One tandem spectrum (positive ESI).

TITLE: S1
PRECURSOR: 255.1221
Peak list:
99.082|8;
103.077|10;
117.091|14 [C6H13O2+];
118.094|7;
121.028|53 [C7H5O2+];
122.027|7;
133.106|9;
139.039|11 [C7H7O3+];
140.043|8;
149.062|8;
149.140|7;
165.994|10;
176.073|9;
179.070|100 [C10H11O3+];
179.106|9 [C11H15O2+];
180.073|17;
192.022|6;
195.139|8;
201.166|7;
211.085|7;
234.060|7;
237.142|7
Assignment: Tentative composition C13H19O5+. Confidence 0.54. It comes off at 4.4 min.

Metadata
Source given for the study: Homo sapiens
MS platform: maXis
Preparation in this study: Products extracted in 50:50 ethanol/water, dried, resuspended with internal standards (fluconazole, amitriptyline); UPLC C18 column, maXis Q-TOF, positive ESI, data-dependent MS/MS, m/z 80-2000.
Material: personal beauty product
Method: UPLC-Q-TOF maXis positive mode
Project: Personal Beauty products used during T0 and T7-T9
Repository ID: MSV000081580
